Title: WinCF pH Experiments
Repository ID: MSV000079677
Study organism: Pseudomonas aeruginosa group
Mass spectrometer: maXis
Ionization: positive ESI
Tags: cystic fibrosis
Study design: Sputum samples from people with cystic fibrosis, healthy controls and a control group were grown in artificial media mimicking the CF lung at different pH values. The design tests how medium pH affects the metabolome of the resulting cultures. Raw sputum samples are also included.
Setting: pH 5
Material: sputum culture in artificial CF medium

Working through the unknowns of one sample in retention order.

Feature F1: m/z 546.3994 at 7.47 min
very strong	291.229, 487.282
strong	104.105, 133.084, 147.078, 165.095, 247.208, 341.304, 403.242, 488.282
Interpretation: Ion formula probably C29H56NO8+. A better scan would help confirm this. Some main peaks are unassigned, so the spectrum may be mixed.

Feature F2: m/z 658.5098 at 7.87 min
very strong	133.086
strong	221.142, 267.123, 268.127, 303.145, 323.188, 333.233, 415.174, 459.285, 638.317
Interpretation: Ion formula probably C33H72NO11+.

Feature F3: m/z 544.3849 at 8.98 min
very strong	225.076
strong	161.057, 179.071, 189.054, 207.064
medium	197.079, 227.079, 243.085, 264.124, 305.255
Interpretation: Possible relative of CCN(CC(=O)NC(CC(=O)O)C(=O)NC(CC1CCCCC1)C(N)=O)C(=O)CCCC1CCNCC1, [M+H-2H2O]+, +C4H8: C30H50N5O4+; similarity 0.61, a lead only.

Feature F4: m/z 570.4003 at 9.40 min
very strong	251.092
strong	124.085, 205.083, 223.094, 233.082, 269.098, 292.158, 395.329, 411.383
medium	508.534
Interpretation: Unassigned.

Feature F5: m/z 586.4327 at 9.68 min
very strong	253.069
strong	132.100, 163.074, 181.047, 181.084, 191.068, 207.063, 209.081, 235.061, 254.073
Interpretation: Not annotated.

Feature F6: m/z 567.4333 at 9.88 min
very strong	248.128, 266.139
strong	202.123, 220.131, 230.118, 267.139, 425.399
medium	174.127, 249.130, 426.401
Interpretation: By mass alone: 174.127 C12H16N+.

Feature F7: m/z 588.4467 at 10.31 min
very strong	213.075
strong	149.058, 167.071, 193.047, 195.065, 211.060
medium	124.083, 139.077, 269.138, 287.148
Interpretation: C32H62NO8+; most likely C32H58O8 as [M+NH4]+. No structure assigned. A better scan would help confirm this.
Peak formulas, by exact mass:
- 167.071 C9H11O3+
- 195.065 C10H11O4+
- 211.060 C10H11O5+
- 213.075 C10H13O5+
- 269.138 C14H21O5+
- 287.148 C14H23O6+
Structure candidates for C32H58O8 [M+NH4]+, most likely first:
- tris(2-ethylhexyl) 2-acetyloxypropane-1,2,3-tricarboxylate, CCCCC(CC)COC(=O)CC(CC(=O)OCC(CC)CCCC)(OC(C)=O)C(=O)OCC(CC)CCCC, p=21%
- something else, p=79%

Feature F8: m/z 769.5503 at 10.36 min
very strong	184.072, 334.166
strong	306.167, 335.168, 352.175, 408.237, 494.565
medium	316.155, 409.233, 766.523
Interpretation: C42H78N2O8P+; most likely C42H74NO8P as [M+NH4]+. No structure assigned.
Peak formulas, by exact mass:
- 184.072 C5H15NO4P+
- 316.155 C18H22NO4+
- 334.166 C18H24NO5+
- 494.565 C34H72N+

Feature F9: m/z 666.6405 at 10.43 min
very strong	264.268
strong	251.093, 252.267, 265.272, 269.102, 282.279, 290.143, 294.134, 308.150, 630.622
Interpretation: Probably Cer 42:1;O3, C42H83NO4, as [M+H]+.
Peak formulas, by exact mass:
- 252.267 C17H34N+
- 264.268 C18H34N+
- 282.279 C18H36NO+
- 630.622 C42H80NO2+ (2 H2O lost)

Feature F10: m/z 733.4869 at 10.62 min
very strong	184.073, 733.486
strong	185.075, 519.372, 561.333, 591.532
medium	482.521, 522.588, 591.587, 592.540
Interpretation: Not annotated.

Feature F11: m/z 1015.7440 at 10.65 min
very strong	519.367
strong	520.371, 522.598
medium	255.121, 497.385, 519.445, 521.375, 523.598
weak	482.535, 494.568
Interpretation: Ion formula probably C58H104NaO12+.
Peak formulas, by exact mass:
- 497.385 C29H53O6+

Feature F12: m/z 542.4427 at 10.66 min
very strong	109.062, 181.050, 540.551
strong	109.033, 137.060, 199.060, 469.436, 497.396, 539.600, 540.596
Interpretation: Ion formula probably C31H60NO6+. Some main peaks are unassigned, so the spectrum may be mixed.

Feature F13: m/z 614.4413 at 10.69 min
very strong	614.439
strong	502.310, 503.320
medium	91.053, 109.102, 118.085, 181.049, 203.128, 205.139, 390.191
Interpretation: By mass alone: 118.085 C5H12NO2+, 109.102 C8H13+.

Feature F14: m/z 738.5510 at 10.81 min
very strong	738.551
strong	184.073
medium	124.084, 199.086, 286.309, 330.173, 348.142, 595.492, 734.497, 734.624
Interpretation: Unknown.

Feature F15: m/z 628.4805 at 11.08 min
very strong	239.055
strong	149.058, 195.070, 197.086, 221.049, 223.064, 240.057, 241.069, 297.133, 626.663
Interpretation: Unassigned.
